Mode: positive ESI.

{"id": 1, "precursor": 504.2286, "precursor_charge": "1+", "peaks": [[70.0656,3330,"C4H8N+"],[72.0812,2585,"C4H10N+"],[84.0446,2104,"C4H6NO+"],[84.0810,1577,"C5H10N+"],[86.0966,10000,"C5H12N+"],[87.0554,844,"C3H7N2O+"],[101.0710,1630,"C4H9N2O+"],[102.0550,1534,"C4H8NO2+"],[110.0715,648,"C5H8N3+"],[129.0660,789,"C5H9N2O2+"],[129.1024,1566],[132.1019,622,"C6H14NO2+"],[133.0610,1199,"C4H9N2O3+"],[143.1181,1179,"C7H15N2O+"],[197.1283,679,"C10H17N2O2+"],[201.0877,656,"C8H13N2O4+"],[201.1238,1412,"C9H17N2O3+"],[212.1031,694,"C9H14N3O3+"],[217.0826,679,"C8H13N2O5+"],[234.1085,640,"C8H16N3O5+"],[241.0825,665,"C10H13N2O5+"],[243.1342,854,"C11H19N2O4+"]]}
Interpretation: Ion formula probably C20H34N5O10+. It comes off at 0.6 min.

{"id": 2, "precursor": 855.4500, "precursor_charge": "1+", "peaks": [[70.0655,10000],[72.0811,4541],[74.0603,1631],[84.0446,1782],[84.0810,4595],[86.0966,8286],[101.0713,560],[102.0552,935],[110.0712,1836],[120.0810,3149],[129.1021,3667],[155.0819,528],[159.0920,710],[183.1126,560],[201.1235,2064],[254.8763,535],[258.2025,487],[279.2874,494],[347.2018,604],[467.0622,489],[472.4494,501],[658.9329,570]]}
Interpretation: Small ions: 159.0920 C10H11N2+, 155.0819 C7H11N2O2+, 120.0810 C8H10N+, 110.0712 C5H8N3+, 102.0552 C4H8NO2+, 101.0713 C4H9N2O+, 86.0966 C5H12N+, 84.0810 C5H10N+, 84.0446 C4H6NO+, 74.0603 C3H8NO+, 72.0811 C4H10N+, 70.0655 C4H8N+. Possible markers: 120.0810 (phenylalanine immonium), 110.0712 (histidine immonium), 86.0966 (leucine or isoleucine immonium). It comes off at 3.8 min.

{"id": 3, "precursor": 564.3000, "precursor_charge": "1+", "peaks": [[70.0655,8223,"C4H8N+"],[72.0812,6094,"C4H10N+"],[84.0446,1808,"C4H6NO+"],[84.0809,2063,"C5H10N+"],[86.0966,10000,"C5H12N+"],[102.0552,1304,"C4H8NO2+"],[110.0713,2303,"C5H8N3+"],[116.0709,688,"C5H10NO2+"],[118.0866,690,"C5H12NO2+"],[120.0810,5908,"C8H10N+"],[129.1024,2710],[136.0759,756,"C8H10NO+"],[159.0922,992,"C10H11N2+"],[185.1655,1428,"C10H21N2O+"],[201.1238,1067,"C9H17N2O3+"],[213.1603,812,"C11H21N2O2+"],[215.1399,628],[229.1184,632,"C10H17N2O4+"],[233.1654,985,"C14H21N2O+"],[249.1238,820,"C13H17N2O3+"],[261.1605,598],[277.1187,1443,"C14H17N2O4+"]]}
Interpretation: Ion formula probably C25H43N5NaO8+. Another ion of the same compound would help confirm this. It comes off at 3.0 min.

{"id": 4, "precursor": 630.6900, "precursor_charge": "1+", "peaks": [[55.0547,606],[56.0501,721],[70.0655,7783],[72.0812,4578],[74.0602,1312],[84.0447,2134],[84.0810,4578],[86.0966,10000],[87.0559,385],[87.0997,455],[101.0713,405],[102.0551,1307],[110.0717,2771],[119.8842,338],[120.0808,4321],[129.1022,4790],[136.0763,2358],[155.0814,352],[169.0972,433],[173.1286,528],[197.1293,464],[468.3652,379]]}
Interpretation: Small ions: 173.1286 C8H17N2O2+, 136.0763 C8H10NO+, 120.0808 C8H10N+, 102.0551 C4H8NO2+, 86.0966 C5H12N+, 84.0810 C5H10N+, 84.0447 C4H6NO+, 74.0602 C3H8NO+, 72.0812 C4H10N+, 70.0655 C4H8N+, 56.0501 C3H6N+, 55.0547 C4H7+. Possible markers: 136.0763 (tyrosine immonium), 120.0808 (phenylalanine immonium), 86.0966 (leucine or isoleucine immonium). It comes off at 4.0 min.

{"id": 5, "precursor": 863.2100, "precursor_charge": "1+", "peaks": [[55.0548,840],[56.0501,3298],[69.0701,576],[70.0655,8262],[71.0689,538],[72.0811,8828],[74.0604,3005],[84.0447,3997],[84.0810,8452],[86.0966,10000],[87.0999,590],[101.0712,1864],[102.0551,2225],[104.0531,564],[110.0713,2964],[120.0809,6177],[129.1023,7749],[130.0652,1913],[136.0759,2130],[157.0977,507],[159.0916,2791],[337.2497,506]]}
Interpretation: Small ions: 159.0916 C10H11N2+, 157.0977 C7H13N2O2+, 136.0759 C8H10NO+, 130.0652 C9H8N+, 120.0809 C8H10N+, 110.0713 C5H8N3+, 102.0551 C4H8NO2+, 101.0712 C4H9N2O+, 86.0966 C5H12N+, 84.0810 C5H10N+, 84.0447 C4H6NO+, 74.0604 C3H8NO+, 72.0811 C4H10N+, 70.0655 C4H8N+, 69.0701 C5H9+, 56.0501 C3H6N+, 55.0548 C4H7+. Possible markers: 159.0916 (tryptophan immonium), 136.0759 (tyrosine immonium), 130.0652 (indole methylene). It comes off at 4.1 min.

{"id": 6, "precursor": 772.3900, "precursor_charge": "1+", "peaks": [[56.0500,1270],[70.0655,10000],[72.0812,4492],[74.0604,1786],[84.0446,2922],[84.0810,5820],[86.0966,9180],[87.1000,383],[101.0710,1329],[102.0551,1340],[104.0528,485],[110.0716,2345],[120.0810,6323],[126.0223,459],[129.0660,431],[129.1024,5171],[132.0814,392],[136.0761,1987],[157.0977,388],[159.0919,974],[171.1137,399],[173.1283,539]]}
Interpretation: Small ions: 159.0919 C10H11N2+, 136.0761 C8H10NO+, 120.0810 C8H10N+, 110.0716 C5H8N3+, 102.0551 C4H8NO2+, 101.0710 C4H9N2O+, 86.0966 C5H12N+, 84.0810 C5H10N+, 84.0446 C4H6NO+, 74.0604 C3H8NO+, 72.0812 C4H10N+, 70.0655 C4H8N+, 56.0500 C3H6N+. Possible markers: 136.0761 (tyrosine immonium), 120.0810 (phenylalanine immonium), 110.0716 (histidine immonium). It comes off at 3.9 min.

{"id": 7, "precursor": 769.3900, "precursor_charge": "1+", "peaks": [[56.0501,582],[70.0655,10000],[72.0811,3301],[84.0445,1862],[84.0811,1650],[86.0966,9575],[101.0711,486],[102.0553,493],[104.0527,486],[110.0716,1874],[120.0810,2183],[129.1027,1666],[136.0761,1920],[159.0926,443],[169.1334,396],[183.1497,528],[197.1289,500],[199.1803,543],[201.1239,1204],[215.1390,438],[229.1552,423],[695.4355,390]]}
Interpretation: Small ions: 136.0761 C8H10NO+, 120.0810 C8H10N+, 110.0716 C5H8N3+, 86.0966 C5H12N+, 84.0811 C5H10N+, 84.0445 C4H6NO+, 72.0811 C4H10N+, 70.0655 C4H8N+, 56.0501 C3H6N+. Possible markers: 136.0761 (tyrosine immonium), 120.0810 (phenylalanine immonium), 110.0716 (histidine immonium). It comes off at 3.5 min.

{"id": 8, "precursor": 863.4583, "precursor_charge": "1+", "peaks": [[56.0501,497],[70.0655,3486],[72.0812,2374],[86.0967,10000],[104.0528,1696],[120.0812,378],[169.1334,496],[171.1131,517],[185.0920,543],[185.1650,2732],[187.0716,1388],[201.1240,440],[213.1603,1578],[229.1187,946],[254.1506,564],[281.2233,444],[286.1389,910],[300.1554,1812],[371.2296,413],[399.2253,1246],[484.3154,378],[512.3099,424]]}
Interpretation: Small ions: 171.1131 C8H15N2O2+, 86.0967 C5H12N+, 72.0812 C4H10N+, 70.0655 C4H8N+. Possible markers: 86.0967 (leucine or isoleucine immonium), 70.0655 (proline immonium). It comes off at 3.0 min.

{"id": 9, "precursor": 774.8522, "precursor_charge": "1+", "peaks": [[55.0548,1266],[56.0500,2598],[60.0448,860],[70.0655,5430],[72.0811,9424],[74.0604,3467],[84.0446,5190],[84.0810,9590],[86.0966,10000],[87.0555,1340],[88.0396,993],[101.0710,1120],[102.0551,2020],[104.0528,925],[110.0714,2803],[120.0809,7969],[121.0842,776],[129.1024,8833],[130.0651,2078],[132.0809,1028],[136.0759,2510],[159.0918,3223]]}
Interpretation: Small ions: 159.0918 C10H11N2+, 136.0759 C8H10NO+, 132.0809 C9H10N+, 130.0651 C9H8N+, 120.0809 C8H10N+, 110.0714 C5H8N3+, 102.0551 C4H8NO2+, 101.0710 C4H9N2O+, 88.0396 C3H6NO2+, 87.0555 C3H7N2O+, 86.0966 C5H12N+, 84.0810 C5H10N+, 84.0446 C4H6NO+, 74.0604 C3H8NO+, 72.0811 C4H10N+, 70.0655 C4H8N+, 60.0448 C2H6NO+, 56.0500 C3H6N+, 55.0548 C4H7+. Possible markers: 159.0918 (tryptophan immonium), 136.0759 (tyrosine immonium), 130.0651 (indole methylene). It comes off at 4.1 min.

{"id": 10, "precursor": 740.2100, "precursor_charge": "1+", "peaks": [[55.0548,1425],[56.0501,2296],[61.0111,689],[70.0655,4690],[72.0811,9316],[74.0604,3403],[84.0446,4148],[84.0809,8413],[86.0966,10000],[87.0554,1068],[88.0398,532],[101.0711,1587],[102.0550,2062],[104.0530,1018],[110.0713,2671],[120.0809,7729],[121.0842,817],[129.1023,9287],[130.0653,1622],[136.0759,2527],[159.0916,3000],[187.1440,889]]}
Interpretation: Small ions: 159.0916 C10H11N2+, 136.0759 C8H10NO+, 130.0653 C9H8N+, 120.0809 C8H10N+, 110.0713 C5H8N3+, 102.0550 C4H8NO2+, 101.0711 C4H9N2O+, 88.0398 C3H6NO2+, 87.0554 C3H7N2O+, 86.0966 C5H12N+, 84.0809 C5H10N+, 84.0446 C4H6NO+, 74.0604 C3H8NO+, 72.0811 C4H10N+, 70.0655 C4H8N+, 56.0501 C3H6N+, 55.0548 C4H7+. Possible markers: 159.0916 (tryptophan immonium), 136.0759 (tyrosine immonium), 130.0653 (indole methylene). It comes off at 4.0 min.

{"id": 11, "precursor": 408.2135, "precursor_charge": "1+", "peaks": [[56.0499,205],[69.0704,272],[70.0656,1960,"C4H8N+"],[72.0812,1027,"C4H10N+"],[83.0606,262],[84.0446,863,"C4H6NO+"],[84.0811,700,"C5H10N+"],[86.0967,10000,"C5H12N+"],[87.1000,383],[102.0551,865,"C4H8NO2+"],[110.0714,538,"C5H8N3+"],[120.0810,2047,"C8H10N+"],[129.1023,698],[136.0761,238],[166.0866,1371,"C9H12NO2+"],[196.1449,439,"C10H18N3O+"],[197.1292,560,"C10H17N2O2+"],[215.1395,2815,"C10H19N2O3+ (C10H11NO3 lost)"],[224.1403,214],[231.1131,811,"C13H15N2O2+ (C7H15NO4 lost)"],[243.1342,1571,"C11H19N2O4+ (C9H11NO2 lost)"],[277.1183,1155,"C14H17N2O4+ (C6H13NO2 lost)"]]}
Interpretation: [M+H]+ of C20H29N3O6; a weak lead is Ile-Glu-Phe, CCC(C)C(N)C(=O)NC(CCC(=O)O)C(=O)NC(Cc1ccccc1)C(=O)O or something close to it. It comes off at 2.9 min.
Candidates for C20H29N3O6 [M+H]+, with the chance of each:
34% Ile-Glu-Phe, CCC(C)C(N)C(=O)NC(CCC(=O)O)C(=O)NC(Cc1ccccc1)C(=O)O
9% Leu-Glu-Phe, CC(C)CC(N)C(=O)NC(CCC(=O)O)C(=O)NC(Cc1ccccc1)C(=O)O
4% Glu-Ile-Phe, CCC(C)C(NC(=O)C(N)CCC(=O)O)C(=O)NC(Cc1ccccc1)C(=O)O
53% none of these

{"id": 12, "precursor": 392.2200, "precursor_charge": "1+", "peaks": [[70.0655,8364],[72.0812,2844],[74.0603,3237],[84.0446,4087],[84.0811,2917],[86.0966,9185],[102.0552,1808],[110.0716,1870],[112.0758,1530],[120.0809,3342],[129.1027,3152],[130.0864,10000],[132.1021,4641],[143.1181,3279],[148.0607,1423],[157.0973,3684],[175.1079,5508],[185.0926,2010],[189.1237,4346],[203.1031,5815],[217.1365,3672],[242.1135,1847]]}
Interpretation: Small ions: 157.0973 C7H13N2O2+, 148.0607 C5H10NO4+, 143.1181 C7H15N2O+, 132.1021 C6H14NO2+, 130.0864 C6H12NO2+, 120.0809 C8H10N+, 112.0758 C6H10NO+, 110.0716 C5H8N3+, 102.0552 C4H8NO2+, 86.0966 C5H12N+, 84.0811 C5H10N+, 84.0446 C4H6NO+, 74.0603 C3H8NO+, 72.0812 C4H10N+, 70.0655 C4H8N+. Possible markers: 120.0809 (phenylalanine immonium), 110.0716 (histidine immonium), 86.0966 (leucine or isoleucine immonium). It comes off at 0.6 min.

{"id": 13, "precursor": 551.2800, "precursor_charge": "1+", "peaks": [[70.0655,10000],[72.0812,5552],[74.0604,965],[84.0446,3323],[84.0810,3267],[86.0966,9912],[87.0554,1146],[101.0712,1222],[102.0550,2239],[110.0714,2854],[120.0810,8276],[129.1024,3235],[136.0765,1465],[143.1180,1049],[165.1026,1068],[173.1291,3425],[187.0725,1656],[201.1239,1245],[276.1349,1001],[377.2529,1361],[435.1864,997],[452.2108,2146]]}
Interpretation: Small ions: 165.1026 C9H13N2O+, 143.1180 C7H15N2O+, 136.0765 C8H10NO+, 120.0810 C8H10N+, 110.0714 C5H8N3+, 102.0550 C4H8NO2+, 101.0712 C4H9N2O+, 87.0554 C3H7N2O+, 86.0966 C5H12N+, 84.0810 C5H10N+, 84.0446 C4H6NO+, 74.0604 C3H8NO+, 72.0812 C4H10N+, 70.0655 C4H8N+. Possible markers: 120.0810 (phenylalanine immonium), 110.0714 (histidine immonium), 86.0966 (leucine or isoleucine immonium). It comes off at 2.7 min.

{"id": 14, "precursor": 713.3839, "precursor_charge": "1+", "peaks": [[70.0656,10000,"C4H8N+"],[72.0812,2012,"C4H10N+"],[84.0448,404,"C4H6NO+"],[84.0807,404,"C5H10N+"],[110.0714,1345,"C5H8N3+"],[129.1028,529],[167.0820,1238,"C8H11N2O2+"],[169.1338,1560,"C9H17N2O+"],[171.1130,655,"C8H15N2O2+"],[184.1090,554,"C8H14N3O2+"],[186.1243,515,"C8H16N3O2+"],[197.1292,1575,"C10H17N2O2+"],[199.1084,1481,"C9H15N2O3+"],[212.1032,6562,"C9H14N3O3+"],[214.1182,555,"C9H16N3O3+"],[226.1566,358],[236.1397,367],[266.1511,423,"C13H20N3O3+"],[283.1766,393],[311.1709,1791],[416.2118,2505],[713.3860,1168,"precursor"]]}
Interpretation: Ion formula probably C31H53N8O11+. It comes off at 2.2 min.

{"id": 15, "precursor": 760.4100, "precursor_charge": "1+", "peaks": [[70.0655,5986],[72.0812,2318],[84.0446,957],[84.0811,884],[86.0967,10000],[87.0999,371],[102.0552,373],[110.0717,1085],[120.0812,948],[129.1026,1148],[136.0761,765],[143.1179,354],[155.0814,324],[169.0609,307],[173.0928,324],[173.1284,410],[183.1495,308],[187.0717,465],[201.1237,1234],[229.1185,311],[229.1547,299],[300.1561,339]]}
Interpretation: Small ions: 136.0761 C8H10NO+, 120.0812 C8H10N+, 86.0967 C5H12N+, 84.0811 C5H10N+, 84.0446 C4H6NO+, 72.0812 C4H10N+, 70.0655 C4H8N+. Possible markers: 86.0967 (leucine or isoleucine immonium), 70.0655 (proline immonium). It comes off at 3.4 min.

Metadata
Organism: Mus musculus
Mass spectrometer: Q Exactive
Study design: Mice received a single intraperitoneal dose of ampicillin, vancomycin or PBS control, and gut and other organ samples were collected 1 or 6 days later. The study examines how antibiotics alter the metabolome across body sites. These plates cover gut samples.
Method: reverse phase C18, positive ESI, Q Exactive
Extract: methanol-water (1:1)
Material: duodenum
Project: ABX 3D Mouse Plates 1-16
Repository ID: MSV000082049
